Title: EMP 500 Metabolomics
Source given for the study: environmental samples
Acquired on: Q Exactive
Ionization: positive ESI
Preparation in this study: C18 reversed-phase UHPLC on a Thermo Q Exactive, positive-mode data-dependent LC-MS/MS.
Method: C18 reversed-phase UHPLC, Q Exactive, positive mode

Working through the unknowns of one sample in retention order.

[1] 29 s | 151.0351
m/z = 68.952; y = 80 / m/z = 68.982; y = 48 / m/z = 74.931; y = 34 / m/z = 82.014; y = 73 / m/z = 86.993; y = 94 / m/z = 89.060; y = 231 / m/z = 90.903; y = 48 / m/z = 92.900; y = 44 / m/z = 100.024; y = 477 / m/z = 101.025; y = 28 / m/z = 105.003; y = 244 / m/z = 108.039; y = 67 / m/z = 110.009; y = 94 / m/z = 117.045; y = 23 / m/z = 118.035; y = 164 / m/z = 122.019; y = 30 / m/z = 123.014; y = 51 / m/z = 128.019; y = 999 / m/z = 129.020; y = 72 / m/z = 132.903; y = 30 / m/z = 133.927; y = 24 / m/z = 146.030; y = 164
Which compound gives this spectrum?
Probably not a sample metabolite as such: magnesium adduct ion, MgC5H7N2O2+. Confidence 0.79.

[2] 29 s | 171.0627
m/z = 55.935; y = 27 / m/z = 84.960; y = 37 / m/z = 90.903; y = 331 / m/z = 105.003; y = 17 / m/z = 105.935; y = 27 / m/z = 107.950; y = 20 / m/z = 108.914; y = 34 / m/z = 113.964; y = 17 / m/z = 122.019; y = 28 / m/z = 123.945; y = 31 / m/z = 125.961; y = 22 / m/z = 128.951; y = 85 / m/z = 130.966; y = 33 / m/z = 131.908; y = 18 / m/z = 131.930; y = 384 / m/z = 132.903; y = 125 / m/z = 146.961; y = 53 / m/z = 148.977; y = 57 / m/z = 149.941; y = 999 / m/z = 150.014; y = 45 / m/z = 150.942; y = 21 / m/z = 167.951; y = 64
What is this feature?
Best ion formula, uncertain: C6H12NaO4+. This ion alone may not settle the call. Some main peaks are unassigned, so the spectrum may be mixed.

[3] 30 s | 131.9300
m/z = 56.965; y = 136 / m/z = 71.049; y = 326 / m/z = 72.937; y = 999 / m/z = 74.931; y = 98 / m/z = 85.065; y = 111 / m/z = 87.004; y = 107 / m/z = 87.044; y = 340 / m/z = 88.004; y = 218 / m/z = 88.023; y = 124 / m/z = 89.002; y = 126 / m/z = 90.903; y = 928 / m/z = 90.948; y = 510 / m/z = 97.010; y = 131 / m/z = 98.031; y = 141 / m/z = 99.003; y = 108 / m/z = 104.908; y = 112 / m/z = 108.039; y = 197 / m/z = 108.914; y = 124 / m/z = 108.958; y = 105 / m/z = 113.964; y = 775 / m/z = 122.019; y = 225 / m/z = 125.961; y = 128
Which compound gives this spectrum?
Probably not a sample metabolite as such: iron adduct ion, FeC2H3NCl+. This scan alone may not settle the call. Confidence 0.95.

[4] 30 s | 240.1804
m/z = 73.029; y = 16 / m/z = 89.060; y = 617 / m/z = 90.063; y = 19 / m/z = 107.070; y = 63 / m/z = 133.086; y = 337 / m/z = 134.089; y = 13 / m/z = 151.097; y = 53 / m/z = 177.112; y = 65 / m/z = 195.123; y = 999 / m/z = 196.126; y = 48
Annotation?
[M+NH4]+ of C10H22O5, probably 3,6,9,12-Tetraoxatetradecan-1-ol, CCOCCOCCOCCOCCO. Likely class: Organooxygen compounds. Confidence 0.73.
Candidates for C10H22O5 [M+NH4]+, with the chance of each: 73% 3,6,9,12-Tetraoxatetradecan-1-ol, CCOCCOCCOCCOCCO; 27% not listed
Assigned peaks: 89.060 C4H9O2+ (C6H17NO3 lost); 107.070 C4H11O3+ (C6H15NO2 lost); 151.097 C6H15O4+ (C4H11NO lost); 177.112 C8H17O4+ (C2H9NO lost); 195.123 C8H19O5+ (C2H7N lost)

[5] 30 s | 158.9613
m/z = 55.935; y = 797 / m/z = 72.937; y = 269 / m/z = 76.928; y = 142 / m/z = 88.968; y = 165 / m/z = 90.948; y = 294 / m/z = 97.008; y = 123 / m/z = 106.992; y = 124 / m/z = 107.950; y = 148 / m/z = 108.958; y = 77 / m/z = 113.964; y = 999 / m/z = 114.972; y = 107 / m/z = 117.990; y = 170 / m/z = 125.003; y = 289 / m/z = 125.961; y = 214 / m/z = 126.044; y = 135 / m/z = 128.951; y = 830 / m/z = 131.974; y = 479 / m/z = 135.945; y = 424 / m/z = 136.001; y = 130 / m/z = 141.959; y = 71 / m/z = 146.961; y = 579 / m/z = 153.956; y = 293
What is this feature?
Reads as inorganic or metal-containing ion. Confidence 0.80.

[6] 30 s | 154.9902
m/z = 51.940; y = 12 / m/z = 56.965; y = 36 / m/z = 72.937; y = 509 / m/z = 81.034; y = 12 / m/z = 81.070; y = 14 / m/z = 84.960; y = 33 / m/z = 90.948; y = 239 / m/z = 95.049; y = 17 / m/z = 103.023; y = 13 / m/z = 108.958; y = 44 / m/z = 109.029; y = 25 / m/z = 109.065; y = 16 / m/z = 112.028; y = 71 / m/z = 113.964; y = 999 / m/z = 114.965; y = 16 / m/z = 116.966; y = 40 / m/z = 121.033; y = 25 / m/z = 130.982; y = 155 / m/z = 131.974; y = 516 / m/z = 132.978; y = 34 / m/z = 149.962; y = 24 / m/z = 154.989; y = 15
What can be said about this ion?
Reads as inorganic or metal-containing ion. Confidence 0.80.

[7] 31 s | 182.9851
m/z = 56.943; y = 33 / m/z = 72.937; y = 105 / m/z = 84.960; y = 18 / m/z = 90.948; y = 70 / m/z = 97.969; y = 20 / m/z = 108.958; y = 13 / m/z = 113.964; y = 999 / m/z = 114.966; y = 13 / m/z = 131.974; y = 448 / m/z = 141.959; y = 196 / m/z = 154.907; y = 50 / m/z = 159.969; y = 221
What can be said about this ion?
Reads as inorganic or metal-containing ion. Confidence 0.80.

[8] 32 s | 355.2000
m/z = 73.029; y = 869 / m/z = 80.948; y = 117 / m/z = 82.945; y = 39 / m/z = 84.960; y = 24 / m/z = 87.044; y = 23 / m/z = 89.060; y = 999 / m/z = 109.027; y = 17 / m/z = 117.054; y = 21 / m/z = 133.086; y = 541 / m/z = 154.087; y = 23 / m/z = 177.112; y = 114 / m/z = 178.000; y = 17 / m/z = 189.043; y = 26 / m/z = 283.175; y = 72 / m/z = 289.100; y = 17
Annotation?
Fragments with one fitting formula: 89.060 C4H9O2+, 73.029 C3H5O2+. Often a marker: 89.060 (polyethylene glycol unit); isomers are possible. Formula: undetermined. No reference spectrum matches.

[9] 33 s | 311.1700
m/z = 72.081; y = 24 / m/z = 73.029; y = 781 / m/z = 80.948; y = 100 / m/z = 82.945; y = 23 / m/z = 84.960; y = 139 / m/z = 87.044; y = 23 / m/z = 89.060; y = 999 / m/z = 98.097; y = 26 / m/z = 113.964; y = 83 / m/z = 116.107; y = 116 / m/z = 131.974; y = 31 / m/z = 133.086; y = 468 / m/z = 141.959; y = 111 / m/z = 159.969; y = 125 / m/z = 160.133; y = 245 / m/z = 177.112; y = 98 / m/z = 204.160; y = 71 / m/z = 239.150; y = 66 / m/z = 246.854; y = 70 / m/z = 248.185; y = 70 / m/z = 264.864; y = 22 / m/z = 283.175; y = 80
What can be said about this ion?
Likely formula C13H26O8 ([M+H]+, ion C13H27O8+). This scan alone may not settle the call. Confidence 0.89.
Candidates for C13H26O8 [M+H]+, with the chance of each: 43% O=COCCOCCOCCOCCOCCOCCO; 4% O=C(O)CCOCCOCCOCCOCCOCCO; 53% not listed
Assigned peaks: 73.029 C3H5O2+; 89.060 C4H9O2+; 177.112 C8H17O4+ (C5H10O4 lost); 239.150 C10H23O6+ (C3H4O2 lost); 283.175 C12H27O7+ (CO lost)

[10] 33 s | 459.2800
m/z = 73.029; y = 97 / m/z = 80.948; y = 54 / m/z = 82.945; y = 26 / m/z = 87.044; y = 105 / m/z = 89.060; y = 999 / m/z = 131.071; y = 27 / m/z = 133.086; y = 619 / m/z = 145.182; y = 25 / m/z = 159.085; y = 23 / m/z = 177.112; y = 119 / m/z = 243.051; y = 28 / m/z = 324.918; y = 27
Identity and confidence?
[M+H]+ of C20H42O11; best candidate, uncertain: decaethylene glycol, OCCOCCOCCOCCOCCOCCOCCOCCOCCOCCO. Likely class: Organooxygen compounds. Confidence 0.66.
Candidates for C20H42O11 [M+H]+, with the chance of each: 66% decaethylene glycol, OCCOCCOCCOCCOCCOCCOCCOCCOCCOCCO; 34% not listed
Assigned peaks: 73.029 C3H5O2+; 87.044 C4H7O2+; 89.060 C4H9O2+; 177.112 C8H17O4+

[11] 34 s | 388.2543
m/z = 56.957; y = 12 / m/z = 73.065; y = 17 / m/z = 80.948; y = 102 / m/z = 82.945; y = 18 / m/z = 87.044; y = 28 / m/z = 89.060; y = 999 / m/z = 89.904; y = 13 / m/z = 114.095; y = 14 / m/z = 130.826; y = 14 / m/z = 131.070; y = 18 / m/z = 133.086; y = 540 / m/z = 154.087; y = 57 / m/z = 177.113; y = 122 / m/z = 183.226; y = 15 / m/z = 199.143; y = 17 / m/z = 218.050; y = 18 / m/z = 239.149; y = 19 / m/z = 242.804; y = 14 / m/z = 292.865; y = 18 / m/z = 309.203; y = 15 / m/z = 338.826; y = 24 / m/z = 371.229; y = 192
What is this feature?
[M+NH4]+ of C16H34O9, probably Octaethylene glycol, OCCOCCOCCOCCOCCOCCOCCOCCO. Likely class: Organooxygen compounds. Confidence 0.88.
Candidates for C16H34O9 [M+NH4]+, with the chance of each: 88% Octaethylene glycol, OCCOCCOCCOCCOCCOCCOCCOCCO; 12% not listed
Assigned peaks: 89.060 C4H9O2+; 154.087 C8H12NO2+; 177.113 C8H17O4+; 371.229 C16H35O9+ (NH3 lost)

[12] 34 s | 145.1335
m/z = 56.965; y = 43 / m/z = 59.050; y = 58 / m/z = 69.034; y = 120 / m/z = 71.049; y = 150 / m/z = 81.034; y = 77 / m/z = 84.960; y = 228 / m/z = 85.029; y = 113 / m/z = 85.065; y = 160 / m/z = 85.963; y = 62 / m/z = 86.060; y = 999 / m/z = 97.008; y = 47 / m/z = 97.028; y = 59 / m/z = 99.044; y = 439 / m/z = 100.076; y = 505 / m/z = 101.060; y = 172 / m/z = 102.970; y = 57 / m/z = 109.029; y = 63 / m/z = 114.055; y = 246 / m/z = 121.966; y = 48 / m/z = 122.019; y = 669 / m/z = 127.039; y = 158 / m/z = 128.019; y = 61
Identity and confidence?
Likely formula C7H16N2O ([M+H]+, ion C7H17N2O+).

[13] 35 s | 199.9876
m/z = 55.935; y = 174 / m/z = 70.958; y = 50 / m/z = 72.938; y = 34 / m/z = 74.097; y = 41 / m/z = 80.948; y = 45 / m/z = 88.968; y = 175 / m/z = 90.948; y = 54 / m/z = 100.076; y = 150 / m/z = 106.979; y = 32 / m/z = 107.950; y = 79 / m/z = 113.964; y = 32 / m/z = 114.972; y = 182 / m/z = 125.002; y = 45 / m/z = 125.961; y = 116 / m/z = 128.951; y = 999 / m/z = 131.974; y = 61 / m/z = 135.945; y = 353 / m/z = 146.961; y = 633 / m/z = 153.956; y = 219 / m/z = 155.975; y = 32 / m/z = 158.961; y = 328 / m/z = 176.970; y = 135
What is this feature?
Reads as inorganic or metal-containing ion. Confidence 0.80.

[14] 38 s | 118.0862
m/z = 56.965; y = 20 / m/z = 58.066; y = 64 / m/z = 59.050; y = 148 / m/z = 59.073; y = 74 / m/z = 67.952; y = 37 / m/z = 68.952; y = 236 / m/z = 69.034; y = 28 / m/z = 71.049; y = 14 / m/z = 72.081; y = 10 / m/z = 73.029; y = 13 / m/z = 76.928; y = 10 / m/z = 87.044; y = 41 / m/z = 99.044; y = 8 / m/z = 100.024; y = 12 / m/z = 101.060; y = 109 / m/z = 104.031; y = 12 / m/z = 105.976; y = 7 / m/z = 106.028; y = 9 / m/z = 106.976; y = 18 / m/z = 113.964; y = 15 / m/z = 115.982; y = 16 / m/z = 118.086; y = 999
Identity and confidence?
Composition C5H12NO2+; not identified further. Confidence 1.00.
Assigned peaks: 59.050 C3H7O+ (C2H5NO lost); 69.034 C4H5O+ (CH7NO lost); 71.049 C4H7O+ (CH5NO lost); 73.029 C3H5O2+ (C2H7N lost); 87.044 C4H7O2+ (CH5N lost); 101.060 C5H9O2+ (NH3 lost); 118.086 C5H12NO2+ (precursor)

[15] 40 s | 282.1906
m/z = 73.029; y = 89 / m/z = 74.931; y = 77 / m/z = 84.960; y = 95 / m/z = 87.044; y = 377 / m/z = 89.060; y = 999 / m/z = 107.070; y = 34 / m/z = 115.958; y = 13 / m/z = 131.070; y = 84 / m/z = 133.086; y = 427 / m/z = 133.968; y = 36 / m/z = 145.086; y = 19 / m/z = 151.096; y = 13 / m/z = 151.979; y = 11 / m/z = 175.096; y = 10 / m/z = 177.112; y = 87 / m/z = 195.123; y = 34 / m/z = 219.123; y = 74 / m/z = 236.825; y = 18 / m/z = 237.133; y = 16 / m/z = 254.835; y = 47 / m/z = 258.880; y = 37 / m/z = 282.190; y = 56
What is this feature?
Best ion formula, uncertain: C12H28NO6+. Confidence 0.88.
Candidates, with the chance of each: 14% 18-Crown-6, C1COCCOCCOCCOCCOCCO1 as [M+NH4]+; 4% NCCOCCOCCOCCOCCOCCO as [M+H]+; 82% not listed
Assigned peaks: 73.029 C3H5O2+; 87.044 C4H7O2+ (C8H21NO4 lost); 89.060 C4H9O2+ (C8H19NO4 lost); 131.070 C6H11O3+ (C6H17NO3 lost); 177.112 C8H17O4+ (C4H11NO2 lost); 219.123 C10H19O5+ (C2H9NO lost); 282.190 C12H28NO6+ (precursor)
